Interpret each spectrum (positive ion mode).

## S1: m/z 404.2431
91.0556 <24> [C7H7+]
105.0718 <51>
107.0499 <85> [C7H7O+]
121.0652 <21> [C8H9O+]
133.0648 <77> [C9H9O+]
145.0690 <32>
147.0812 <55> [C10H11O+]
163.0744 <100> [C10H11O2+]
173.0985 <18>
237.1505 <34> [C14H21O3+]
Best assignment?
C23H34NO5+; most likely C23H33NO5 as [M+H]+. No structure assigned. Estimated probability 0.87. tR 10.0 min.

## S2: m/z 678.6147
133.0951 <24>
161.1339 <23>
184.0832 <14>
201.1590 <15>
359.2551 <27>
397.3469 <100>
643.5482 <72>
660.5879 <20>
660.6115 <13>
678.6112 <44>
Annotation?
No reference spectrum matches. No confident formula. Small ions: 161.1339 C12H17+. tR 10.1 min.

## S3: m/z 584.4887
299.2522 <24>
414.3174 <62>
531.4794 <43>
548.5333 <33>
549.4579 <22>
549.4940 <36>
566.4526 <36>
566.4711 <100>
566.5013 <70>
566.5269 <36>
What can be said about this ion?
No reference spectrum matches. No confident formula. tR 9.9 min.

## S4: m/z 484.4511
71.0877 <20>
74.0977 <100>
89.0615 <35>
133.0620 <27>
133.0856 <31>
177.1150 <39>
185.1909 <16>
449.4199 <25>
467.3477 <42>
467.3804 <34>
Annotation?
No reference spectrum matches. No confident formula. Small ions: 74.0977 C4H12N+. tR 10.3 min.

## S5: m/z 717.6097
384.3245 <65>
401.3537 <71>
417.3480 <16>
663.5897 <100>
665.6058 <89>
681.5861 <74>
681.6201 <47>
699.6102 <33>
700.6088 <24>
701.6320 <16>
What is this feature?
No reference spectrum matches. No confident formula. Mass differences fit 2 H2O to 681.5861. tR 10.0 min.

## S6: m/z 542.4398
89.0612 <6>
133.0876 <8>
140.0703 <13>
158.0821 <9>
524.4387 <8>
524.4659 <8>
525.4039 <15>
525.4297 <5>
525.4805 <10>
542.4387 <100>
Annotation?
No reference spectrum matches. No confident formula. tR 10.2 min.

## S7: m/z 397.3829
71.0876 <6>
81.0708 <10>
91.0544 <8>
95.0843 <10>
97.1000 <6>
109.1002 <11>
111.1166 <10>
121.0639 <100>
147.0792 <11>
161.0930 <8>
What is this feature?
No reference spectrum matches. No confident formula. Small ions: 111.1166 C8H15+, 91.0544 C7H7+, 81.0708 C6H9+. tR 10.3 min.

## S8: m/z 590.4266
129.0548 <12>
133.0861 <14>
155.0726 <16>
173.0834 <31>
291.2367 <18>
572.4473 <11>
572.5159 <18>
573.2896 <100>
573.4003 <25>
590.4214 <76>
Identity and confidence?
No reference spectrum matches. No confident formula. Mass differences fit NH3 to 573.4003. tR 10.1 min.

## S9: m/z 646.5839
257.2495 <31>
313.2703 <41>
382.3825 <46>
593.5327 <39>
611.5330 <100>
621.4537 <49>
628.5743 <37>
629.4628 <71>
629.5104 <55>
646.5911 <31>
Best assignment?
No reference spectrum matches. No confident formula. Mass differences fit H2O to 628.5743. tR 10.2 min.

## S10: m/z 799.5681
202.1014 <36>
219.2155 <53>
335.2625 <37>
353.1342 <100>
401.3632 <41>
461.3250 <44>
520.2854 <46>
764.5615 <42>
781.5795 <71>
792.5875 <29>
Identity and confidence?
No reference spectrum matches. No confident formula. tR 10.1 min.

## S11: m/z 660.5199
181.1201 <34>
301.1824 <46>
319.1849 <14>
565.4614 <11> [C38H61O3+ (loss of C2H9NO3)]
589.4523 <11>
607.4642 <10>
607.4957 <11> [C37H67O6+ (loss of C3H3N)]
625.4811 <100> [C40H65O5+ (loss of H2O + NH3)]
642.5002 <17>
660.5250 <13> [precursor]
What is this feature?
Ion formula probably C40H70NO6+. A better scan would help confirm this. Estimated probability 0.82. tR 10.0 min.

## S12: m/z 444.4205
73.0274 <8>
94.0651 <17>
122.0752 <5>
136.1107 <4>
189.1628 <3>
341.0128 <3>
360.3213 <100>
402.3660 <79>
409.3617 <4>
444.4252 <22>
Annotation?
Ion formula C30H54NO+; adduct and structure open. A better scan would help confirm this. Some main peaks are unassigned, so the spectrum may be mixed. tR 10.2 min.

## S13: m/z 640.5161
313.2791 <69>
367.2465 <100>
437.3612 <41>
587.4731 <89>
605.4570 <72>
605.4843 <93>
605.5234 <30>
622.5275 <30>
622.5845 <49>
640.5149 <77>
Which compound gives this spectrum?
Ion formula probably C37H70NO7+. tR 10.0 min.

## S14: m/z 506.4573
60.0828 <7>
81.0720 <5>
82.0662 <4>
191.1761 <4>
196.2040 <15>
207.0927 <3>
208.2062 <100> [C14H26N+]
226.2148 <16>
470.4286 <4>
488.4459 <47> [C32H58NO2+ (loss of H2O)]
What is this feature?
Ion formula probably C32H60NO3+. This ion alone may not settle the call. Estimated probability 0.57. tR 10.0 min.

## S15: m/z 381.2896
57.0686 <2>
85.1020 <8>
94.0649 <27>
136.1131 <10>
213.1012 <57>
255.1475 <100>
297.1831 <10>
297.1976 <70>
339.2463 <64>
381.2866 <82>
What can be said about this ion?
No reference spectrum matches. No confident formula. Small ions: 136.1131 C9H14N+, 94.0649 C6H8N+, 85.1020 C6H13+. tR 10.0 min.

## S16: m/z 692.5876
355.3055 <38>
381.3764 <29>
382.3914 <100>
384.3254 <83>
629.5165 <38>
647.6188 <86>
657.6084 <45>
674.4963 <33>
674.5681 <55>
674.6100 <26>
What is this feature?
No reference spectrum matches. No confident formula. tR 10.1 min.

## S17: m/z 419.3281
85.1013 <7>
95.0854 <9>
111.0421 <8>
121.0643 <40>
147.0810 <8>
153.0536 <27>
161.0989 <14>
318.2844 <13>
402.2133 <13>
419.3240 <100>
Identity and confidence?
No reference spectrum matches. No confident formula. Small ions: 95.0854 C7H11+, 85.1013 C6H13+. tR 10.2 min.

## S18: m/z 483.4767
69.0716 <15>
81.0694 <33> [C6H9+]
83.0851 <19> [C6H11+]
95.0849 <18> [C7H11+]
97.0995 <18>
121.0984 <20>
135.1161 <18> [C10H15+]
237.2229 <93> [C16H29O+]
429.4482 <33> [C31H57+ (loss of 3 H2O)]
447.4460 <100>
Identity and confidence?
C31H63O3+; most likely C31H62O3 as [M+H]+. No structure assigned. Class: Fatty Acyls. Estimated probability 0.88. tR 10.1 min.

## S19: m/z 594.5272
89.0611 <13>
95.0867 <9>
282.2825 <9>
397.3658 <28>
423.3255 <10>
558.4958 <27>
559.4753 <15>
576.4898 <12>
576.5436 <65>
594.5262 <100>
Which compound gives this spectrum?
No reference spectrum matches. No confident formula. Small ions: 95.0867 C7H11+. tR 10.0 min.

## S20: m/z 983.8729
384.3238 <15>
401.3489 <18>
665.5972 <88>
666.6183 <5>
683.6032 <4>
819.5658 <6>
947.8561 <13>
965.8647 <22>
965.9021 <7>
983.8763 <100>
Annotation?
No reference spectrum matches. No confident formula. Mass differences fit H2O to 965.8647, 2 H2O to 947.8561. tR 10.0 min.

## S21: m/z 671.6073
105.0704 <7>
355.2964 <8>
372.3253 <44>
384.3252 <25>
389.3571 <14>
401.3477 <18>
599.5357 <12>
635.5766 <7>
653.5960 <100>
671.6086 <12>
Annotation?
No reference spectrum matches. No confident formula. Mass differences fit H2O to 653.5960. Small ions: 105.0704 C8H9+. tR 10.3 min.

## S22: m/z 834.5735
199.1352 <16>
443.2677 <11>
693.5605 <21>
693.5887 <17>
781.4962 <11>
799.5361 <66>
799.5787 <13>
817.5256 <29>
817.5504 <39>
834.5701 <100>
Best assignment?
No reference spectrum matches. No confident formula. Mass differences fit NH3 to 817.5504, H2O + NH3 to 799.5361. tR 10.3 min.

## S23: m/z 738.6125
86.0984 <21>
245.1853 <28> [C12H25N2O3+]
330.1698 <30>
398.3520 <22>
477.4166 <14>
495.4152 <29>
597.4840 <23>
608.4903 <29> [C36H66NO6+]
608.5106 <17> [C34H66N5O4+]
721.5903 <100> [C41H77N4O6+ (loss of NH3)]
Annotation?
Ion formula probably C41H80N5O6+. A better scan would help confirm this. Estimated probability 0.73. tR 10.2 min.
Possible structures for C41H76N4O6 [M+NH4]+ (probability): CC(C)CCCCCCCCCCCC1CC(=O)NC(CC(C)C)C(=O)NC(CC(C)C)C(=O)NC(CC(C)C)C(=O)NC(CC(C)C)C(=O)O1 (in silico) (0.05); CCCCCCCCCCCCCCC1CC(=O)NC(CC(C)C)C(=O)NC(CC(C)C)C(=O)NC(CC(C)C)C(=O)NC(CC(C)C)C(=O)O1 (in silico) (0.05); other (0.90)

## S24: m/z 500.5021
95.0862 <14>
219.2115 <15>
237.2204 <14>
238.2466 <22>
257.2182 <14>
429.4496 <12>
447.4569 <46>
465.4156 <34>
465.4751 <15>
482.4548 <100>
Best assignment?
Ion formula probably C31H66NO3+. A better scan would help confirm this. Some main peaks are unassigned, so the spectrum may be mixed. tR 10.1 min.

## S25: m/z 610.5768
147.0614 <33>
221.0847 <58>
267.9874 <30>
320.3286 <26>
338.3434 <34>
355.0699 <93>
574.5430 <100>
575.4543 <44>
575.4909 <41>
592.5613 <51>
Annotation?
Ion formula probably C38H76NO4+. tR 10.2 min.

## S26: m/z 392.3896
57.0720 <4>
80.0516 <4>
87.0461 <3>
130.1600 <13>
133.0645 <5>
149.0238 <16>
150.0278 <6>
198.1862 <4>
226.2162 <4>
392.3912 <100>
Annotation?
Ion formula C26H50NO+; adduct and structure open. A better scan would help confirm this. tR 10.0 min.

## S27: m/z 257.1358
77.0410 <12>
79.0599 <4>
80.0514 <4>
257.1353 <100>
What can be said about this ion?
Ion formula C11H22NaO5+; adduct and structure open. This ion alone may not settle the call. tR 10.0 min.

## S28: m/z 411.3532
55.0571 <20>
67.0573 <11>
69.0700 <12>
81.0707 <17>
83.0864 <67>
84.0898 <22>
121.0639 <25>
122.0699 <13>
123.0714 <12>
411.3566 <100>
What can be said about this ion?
[M+H]+ of C29H44O; best candidate, uncertain: CCC(C=CC(C)C1CCC2C3CCC4=CC(=O)C=CC4(C)C3CCC12C)C(C)C. Class: Steroids and steroid derivatives. What was isolated is the M+2 isotope of that ion. Estimated probability 0.52. tR 10.2 min.

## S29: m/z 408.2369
105.0695 <10> [C8H9+]
107.0493 <61> [C7H7O+]
133.0654 <100> [C9H9O+]
135.0787 <8>
147.0769 <18>
149.0230 <17> [C8H5O3+]
167.0307 <10>
181.0834 <61>
355.3040 <10>
391.2189 <20>
Best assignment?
Ion formula probably C22H34NO6+. This ion alone may not settle the call. Estimated probability 0.89. tR 9.9 min.

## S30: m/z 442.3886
57.0728 <29>
71.0878 <61>
81.0709 <31> [C6H9+]
85.1021 <54> [C6H13+]
109.0655 <48> [C7H9O+]
127.0750 <39> [C7H11O2+]
127.1494 <37> [C9H19+]
155.0693 <100> [C8H11O3+]
281.2148 <58>
425.3185 <27>
Which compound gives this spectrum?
[M+NH4]+ of C26H48O4; best candidate, uncertain: DINCH, CC(C)CCCCCCOC(=O)C1CCCCC1C(=O)OCCCCCCC(C)C. Class: Fatty Acyls. Estimated probability 0.63. tR 10.1 min.
Possible structures for C26H48O4 [M+NH4]+ (probability): DINCH, CC(C)CCCCCCOC(=O)C1CCCCC1C(=O)OCCCCCCC(C)C (0.63); bis(3,5,5-trimethylhexyl) cyclohexane-1,2-dicarboxylate, CC(CCOC(=O)C1CCCCC1C(=O)OCCC(C)CC(C)(C)C)CC(C)(C)C (0.10); dinonyl cyclohexane-1,2-dicarboxylate, CCCCCCCCCOC(=O)C1CCCCC1C(=O)OCCCCCCCCC (0.05); bis(2,6-dimethylheptyl) cyclohexane-1,2-dicarboxylate, CC(C)CCCC(C)COC(=O)C1CCCCC1C(=O)OCC(C)CCCC(C)C (0.04); bis(4-methyloctyl) (1R,2S)-cyclohexane-1,2-dicarboxylate, CCCCC(C)CCCOC(=O)C1CCCCC1C(=O)OCCCC(C)CCCC (0.04); other (0.14)

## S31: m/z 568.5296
95.0853 <9> [C7H11+]
109.1031 <8>
135.1166 <10> [C10H15+]
219.2143 <9>
237.2227 <33> [C16H29O+]
278.2425 <11>
311.2550 <17>
533.4943 <27> [C35H65O3+ (loss of H2O + NH3)]
550.4788 <50>
551.5045 <100> [C35H67O4+ (loss of NH3)]
Identity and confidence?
C35H70NO4+; most likely C35H66O4 as [M+NH4]+. No structure assigned. Estimated probability 0.81. tR 10.3 min.
Possible structures for C35H66O4 [M+NH4]+ (probability): 3-[(Z)-nonadec-10-enoyl]oxyhexadecanoic acid, CCCCCCCCC=CCCCCCCCCC(=O)OC(CCCCCCCCCCCCC)CC(=O)O (0.09); 3-[(Z)-icos-11-enoyl]oxypentadecanoic acid, CCCCCCCCC=CCCCCCCCCCC(=O)OC(CCCCCCCCCCCC)CC(=O)O (0.06); 3-[(Z)-octadec-9-enoyl]oxyheptadecanoic acid, CCCCCCCCC=CCCCCCCCC(=O)OC(CCCCCCCCCCCCCC)CC(=O)O (0.05); 3-[(Z)-docos-13-enoyl]oxytridecanoic acid, CCCCCCCCC=CCCCCCCCCCCCC(=O)OC(CCCCCCCCCC)CC(=O)O (0.05); 3-[(Z)-heptadec-10-enoyl]oxyoctadecanoic acid, CCCCCCC=CCCCCCCCCC(=O)OC(CCCCCCCCCCCCCCC)CC(=O)O (0.05); other (0.70)

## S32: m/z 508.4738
82.0657 <5> [C5H8N+]
95.0877 <2>
96.0771 <4>
119.0495 <9> [C8H7O+]
196.2057 <13> [C13H26N+]
208.2048 <100> [C14H26N+]
226.2083 <9>
226.2181 <5> [C14H28NO+]
250.2520 <10> [C17H32N+]
490.4538 <32>
Annotation?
A weak lead: Cer 32:2;O2, C32H61NO3, [M+H]+. Estimated probability 0.68. tR 10.3 min.

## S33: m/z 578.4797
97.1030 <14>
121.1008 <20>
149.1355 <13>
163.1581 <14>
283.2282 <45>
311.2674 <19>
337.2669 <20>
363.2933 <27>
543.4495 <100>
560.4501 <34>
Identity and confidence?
Ion formula probably C35H64NO5+. tR 10.3 min.

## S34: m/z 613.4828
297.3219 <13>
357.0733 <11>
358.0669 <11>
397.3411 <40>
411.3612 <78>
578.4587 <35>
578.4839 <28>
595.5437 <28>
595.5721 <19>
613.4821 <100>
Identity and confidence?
Ion formula probably C39H65O5+. tR 10.3 min.

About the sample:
Instrument: TripleTOF 5600
Method: positive mode, TripleTOF 5600
Run type: pooled QC
Study: Nitrogen deposition soil samples
